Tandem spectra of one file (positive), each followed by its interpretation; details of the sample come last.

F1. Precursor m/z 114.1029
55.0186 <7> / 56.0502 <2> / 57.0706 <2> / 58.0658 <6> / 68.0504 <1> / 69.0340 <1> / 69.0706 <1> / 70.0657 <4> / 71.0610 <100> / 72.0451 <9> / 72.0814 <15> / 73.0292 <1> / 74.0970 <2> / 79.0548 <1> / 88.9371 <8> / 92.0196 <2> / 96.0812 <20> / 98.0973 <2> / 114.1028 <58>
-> Ion C5H12N3+, likely [M+H]+ of C5H11N3; structure open. Estimated probability 0.73. Eluted at 91 s.
Peak assignments: 114.1028 C5H12N3+ (precursor); 72.0814 C4H10N+ (loss of CH2N2); 71.0610 C3H7N2+ (loss of C2H5N); 70.0657 C4H8N+ (loss of CH4N2); 58.0658 C3H8N+ (loss of C2H4N2)

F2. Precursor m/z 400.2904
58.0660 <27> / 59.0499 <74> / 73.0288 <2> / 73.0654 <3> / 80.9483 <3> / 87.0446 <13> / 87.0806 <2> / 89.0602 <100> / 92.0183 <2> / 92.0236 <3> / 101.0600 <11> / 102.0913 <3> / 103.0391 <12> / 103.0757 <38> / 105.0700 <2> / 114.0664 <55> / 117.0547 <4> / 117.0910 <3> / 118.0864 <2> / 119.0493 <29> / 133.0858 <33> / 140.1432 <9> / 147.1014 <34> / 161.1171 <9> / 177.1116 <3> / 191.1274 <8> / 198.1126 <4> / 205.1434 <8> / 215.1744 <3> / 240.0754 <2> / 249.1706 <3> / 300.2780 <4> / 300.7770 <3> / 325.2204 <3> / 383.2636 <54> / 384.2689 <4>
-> Best ion formula, uncertain: C18H42NO8+. Likely class: Organooxygen compounds. Estimated probability 0.81. Eluted at 101 s.
Peak assignments: 205.1434 C10H21O4+; 191.1274 C9H19O4+; 161.1171 C8H17O3+; 147.1014 C7H15O3+; 133.0858 C6H13O3+; 119.0493 C8H7O+; 117.0547 C5H9O3+; 103.0757 C5H11O2+; 103.0391 C4H7O3+; 101.0600 C5H9O2+; 89.0602 C4H9O2+; 87.0446 C4H7O2+; 59.0499 C3H7O+

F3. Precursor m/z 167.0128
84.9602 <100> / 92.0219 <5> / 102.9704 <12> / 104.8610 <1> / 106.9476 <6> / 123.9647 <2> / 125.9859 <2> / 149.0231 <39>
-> Likely inorganic or metal-containing ion. Estimated probability 0.80. Eluted at 89 s.

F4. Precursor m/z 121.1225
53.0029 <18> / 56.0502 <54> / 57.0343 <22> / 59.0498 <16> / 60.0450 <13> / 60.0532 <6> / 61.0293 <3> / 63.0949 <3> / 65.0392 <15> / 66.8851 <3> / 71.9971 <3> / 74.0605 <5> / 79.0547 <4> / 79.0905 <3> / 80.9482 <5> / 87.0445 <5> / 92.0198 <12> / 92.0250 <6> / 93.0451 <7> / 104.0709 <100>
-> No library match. Formula: undetermined. Eluted at 92 s.

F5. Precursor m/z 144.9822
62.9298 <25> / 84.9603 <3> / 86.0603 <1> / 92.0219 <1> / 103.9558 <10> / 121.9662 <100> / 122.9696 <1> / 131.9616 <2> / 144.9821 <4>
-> Likely inorganic or metal-containing ion. Estimated probability 0.80. Eluted at 90 s.

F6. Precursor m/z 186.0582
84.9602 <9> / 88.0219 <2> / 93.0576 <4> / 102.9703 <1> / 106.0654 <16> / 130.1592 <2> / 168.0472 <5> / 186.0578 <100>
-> Best ion formula, uncertain: C8H12NO2S+. Estimated probability 0.62. Eluted at 89 s.
Peak assignments: 186.0578 C8H12NO2S+ (precursor); 106.0654 C7H8N+ (loss of CH4O2S); 93.0576 C6H7N+•; 88.0219 C3H6NS+ (loss of C5H6O2)

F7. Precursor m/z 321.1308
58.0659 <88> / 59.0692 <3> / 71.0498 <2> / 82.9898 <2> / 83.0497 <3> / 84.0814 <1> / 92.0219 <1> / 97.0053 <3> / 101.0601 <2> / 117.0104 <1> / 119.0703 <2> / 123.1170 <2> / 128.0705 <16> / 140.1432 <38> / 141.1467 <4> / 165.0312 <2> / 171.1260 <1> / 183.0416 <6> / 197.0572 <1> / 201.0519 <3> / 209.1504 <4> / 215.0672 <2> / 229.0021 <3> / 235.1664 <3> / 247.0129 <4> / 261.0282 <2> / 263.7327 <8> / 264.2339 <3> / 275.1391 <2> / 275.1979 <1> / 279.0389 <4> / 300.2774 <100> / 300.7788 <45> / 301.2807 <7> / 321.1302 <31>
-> Best ion formula, uncertain: C12H26KO7+. This ion alone may not settle the call. Some main peaks are unassigned, so the spectrum may be mixed. Eluted at 101 s.

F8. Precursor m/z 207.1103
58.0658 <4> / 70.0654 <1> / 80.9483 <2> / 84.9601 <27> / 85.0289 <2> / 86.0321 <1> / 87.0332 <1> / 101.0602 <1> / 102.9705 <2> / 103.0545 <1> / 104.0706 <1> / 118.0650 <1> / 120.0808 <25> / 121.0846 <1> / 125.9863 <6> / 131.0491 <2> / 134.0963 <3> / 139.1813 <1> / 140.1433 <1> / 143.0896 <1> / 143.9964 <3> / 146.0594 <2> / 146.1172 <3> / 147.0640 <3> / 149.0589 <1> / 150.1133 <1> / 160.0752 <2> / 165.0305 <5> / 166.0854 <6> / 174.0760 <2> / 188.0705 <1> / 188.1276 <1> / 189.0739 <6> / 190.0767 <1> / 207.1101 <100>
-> Composition C9H16N2NaO2+; not identified further. This ion alone may not settle the call. Eluted at 99 s.

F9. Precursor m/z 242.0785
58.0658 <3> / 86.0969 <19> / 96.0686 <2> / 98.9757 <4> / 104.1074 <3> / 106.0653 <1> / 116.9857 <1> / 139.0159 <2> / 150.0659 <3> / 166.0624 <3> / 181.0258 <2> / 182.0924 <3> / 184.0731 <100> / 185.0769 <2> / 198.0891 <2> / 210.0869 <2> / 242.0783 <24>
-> Best ion formula, uncertain: C7H17NO6P+. This scan alone may not settle the call. Estimated probability 0.73. Eluted at 97 s.
Peak assignments: 242.0783 C7H17NO6P+ (precursor); 184.0731 C5H15NO4P+ (loss of C2H2O2); 86.0969 C5H12N+
Structure candidates for C7H17NO6P [M+H]+, most likely first: C[N+](C)(C)CCOP(=O)(O)OCC(=O)O, p=0.24; other, p=0.76

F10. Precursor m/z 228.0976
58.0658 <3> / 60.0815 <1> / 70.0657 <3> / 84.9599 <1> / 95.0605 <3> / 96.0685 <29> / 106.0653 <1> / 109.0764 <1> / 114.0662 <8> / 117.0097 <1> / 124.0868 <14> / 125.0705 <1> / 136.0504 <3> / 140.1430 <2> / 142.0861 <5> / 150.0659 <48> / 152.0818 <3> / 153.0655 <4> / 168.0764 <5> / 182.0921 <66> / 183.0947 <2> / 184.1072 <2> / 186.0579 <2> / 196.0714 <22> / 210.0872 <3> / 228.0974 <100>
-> [M+H]+ of C9H13N3O4, probably COC(=O)NC(Cc1cncn1C)C(=O)O. Likely class: Carboxylic acids and derivatives. Estimated probability 0.75. Eluted at 96 s.
Peak assignments: 228.0974 C9H14N3O4+ (precursor); 210.0872 C9H12N3O3+ (loss of H2O); 196.0714 C8H10N3O3+ (loss of CH4O); 182.0921 C8H12N3O2+ (loss of CH2O2); 168.0764 C7H10N3O2+ (loss of C2H4O2); 153.0655 C7H9N2O2+ (loss of C2H5NO2); 152.0818 C7H10N3O+ (loss of C2H4O3); 150.0659 C7H8N3O+ (loss of C2H6O3); 142.0861 C7H12NO2+ (loss of C2H2N2O2); 136.0504 C6H6N3O+ (loss of C3H8O3); 124.0868 C6H10N3+; 114.0662 C4H8N3O+; 95.0605 C5H7N2+; 58.0658 C3H8N+
Structure candidates for C9H13N3O4 [M+H]+, most likely first: COC(=O)NC(Cc1cncn1C)C(=O)O, p=0.75; other, p=0.25

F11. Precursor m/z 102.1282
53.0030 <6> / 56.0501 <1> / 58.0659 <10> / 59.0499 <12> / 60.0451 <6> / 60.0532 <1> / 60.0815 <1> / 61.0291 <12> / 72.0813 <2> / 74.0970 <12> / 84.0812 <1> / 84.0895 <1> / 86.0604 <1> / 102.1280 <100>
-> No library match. Formula: undetermined. Losses from the precursor: C2H4 to 74.0970. Low-mass fragments fit 74.0970 C4H12N+, 72.0813 C4H10N+. Eluted at 93 s.

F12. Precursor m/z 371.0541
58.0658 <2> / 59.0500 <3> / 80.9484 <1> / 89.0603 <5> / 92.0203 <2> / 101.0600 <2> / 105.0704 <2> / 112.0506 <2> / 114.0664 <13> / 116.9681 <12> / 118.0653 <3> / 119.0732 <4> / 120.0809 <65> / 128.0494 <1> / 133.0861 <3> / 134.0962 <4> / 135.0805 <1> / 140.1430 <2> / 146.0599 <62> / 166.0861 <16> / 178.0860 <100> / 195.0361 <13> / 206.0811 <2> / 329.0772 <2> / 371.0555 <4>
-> Likely metal adduct ion. This scan alone may not settle the call. Estimated probability 0.76. Eluted at 100 s.

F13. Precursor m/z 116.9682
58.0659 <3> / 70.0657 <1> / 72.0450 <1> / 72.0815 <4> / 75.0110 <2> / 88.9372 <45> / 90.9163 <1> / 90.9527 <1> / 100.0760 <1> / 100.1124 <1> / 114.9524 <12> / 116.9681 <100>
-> Likely inorganic or metal-containing ion. Estimated probability 0.80. Eluted at 89 s.

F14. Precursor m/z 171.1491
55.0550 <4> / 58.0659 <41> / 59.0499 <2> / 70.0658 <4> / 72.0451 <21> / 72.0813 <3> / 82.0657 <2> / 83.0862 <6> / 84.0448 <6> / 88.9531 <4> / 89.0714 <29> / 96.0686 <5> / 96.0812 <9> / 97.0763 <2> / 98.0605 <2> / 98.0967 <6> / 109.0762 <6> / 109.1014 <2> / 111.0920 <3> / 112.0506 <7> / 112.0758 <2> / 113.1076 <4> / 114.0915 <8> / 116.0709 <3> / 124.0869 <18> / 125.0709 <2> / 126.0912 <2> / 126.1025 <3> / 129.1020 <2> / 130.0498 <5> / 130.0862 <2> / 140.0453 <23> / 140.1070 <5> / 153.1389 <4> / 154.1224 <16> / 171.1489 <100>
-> Ion C9H19N2O+, likely [M+H]+ of C9H18N2O; structure open. Estimated probability 0.72. Eluted at 99 s.
Peak assignments: 171.1489 C9H19N2O+ (precursor); 154.1224 C9H16NO+ (loss of NH3); 153.1389 C9H17N2+ (loss of H2O); 140.1070 C8H14NO+ (loss of CH5N); 129.1020 C6H13N2O+ (loss of C3H6); 114.0915 C6H12NO+ (loss of C3H7N); 113.1076 C6H13N2+ (loss of C3H6O); 112.0758 C6H10NO+ (loss of C3H9N); 111.0920 C6H11N2+ (loss of C3H8O); 109.1014 C8H13+ (loss of CH6N2O); 109.0762 C6H9N2+ (loss of C3H10O); 98.0967 C6H12N+ (loss of C3H7NO); 98.0605 C5H8NO+ (loss of C4H11N); 97.0763 C5H9N2+ (loss of C4H10O); 96.0812 C6H10N+ (loss of C3H9NO); 89.0714 C3H9N2O+ (loss of C6H10); 84.0448 C4H6NO+ (loss of C5H13N); 83.0862 C6H11+ (loss of C3H8N2O); 82.0657 C5H8N+ (loss of C4H11NO); 72.0813 C4H10N+ (loss of C5H9NO); 72.0451 C3H6NO+ (loss of C6H13N); 70.0658 C4H8N+; 59.0499 C3H7O+; 58.0659 C3H8N+; 55.0550 C4H7+
Structure candidates for C9H18N2O [M+H]+, most likely first: 6-amino-N-cyclopropylhexanamide, NCCCCCC(=O)NC1CC1, p=0.11; other, p=0.89

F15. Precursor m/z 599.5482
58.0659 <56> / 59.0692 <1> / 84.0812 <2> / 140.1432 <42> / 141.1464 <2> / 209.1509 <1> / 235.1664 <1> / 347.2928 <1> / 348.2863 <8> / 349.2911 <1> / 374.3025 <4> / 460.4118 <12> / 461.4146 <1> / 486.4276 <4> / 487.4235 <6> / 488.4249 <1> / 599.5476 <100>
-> Best ion formula, uncertain: C35H67N8+. Estimated probability 0.70. Eluted at 98 s.
Peak assignments: 599.5476 C35H67N8+ (precursor); 487.4235 C27H51N8+; 486.4276 C28H52N7+; 374.3025 C20H36N7+; 140.1432 C9H18N+; 58.0659 C3H8N+
Structure candidates for C35H66N8 [M+H]+, most likely first: CC(C)(C)CC(C)(C)Nc1nc2nc(n1)N(C1CC(C)(C)NC(C)(C)C1)CCCCCCN2C1CC(C)(C)NC(C)(C)C1, p=0.16; Cc1nc(NC2CCCCC2)nc(N(CCCCCCN(C)C2CC(C)(C)NC(C)(C)C2)C2CC(C)(C)NC(C)(C)C2)n1, p=0.10; other, p=0.74

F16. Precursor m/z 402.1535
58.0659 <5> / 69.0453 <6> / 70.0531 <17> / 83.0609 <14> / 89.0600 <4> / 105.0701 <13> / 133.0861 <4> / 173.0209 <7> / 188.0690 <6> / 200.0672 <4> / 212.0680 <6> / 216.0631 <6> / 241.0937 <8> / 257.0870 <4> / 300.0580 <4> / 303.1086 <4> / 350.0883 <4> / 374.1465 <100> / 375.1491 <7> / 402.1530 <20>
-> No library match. Formula: undetermined. Low-mass fragments fit 105.0701 C8H9+, 83.0609 C4H7N2+, 69.0453 C3H5N2+. Eluted at 95 s.

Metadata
Organism or sample type: Homo sapiens
Acquired on: Q-Exactive MS
Study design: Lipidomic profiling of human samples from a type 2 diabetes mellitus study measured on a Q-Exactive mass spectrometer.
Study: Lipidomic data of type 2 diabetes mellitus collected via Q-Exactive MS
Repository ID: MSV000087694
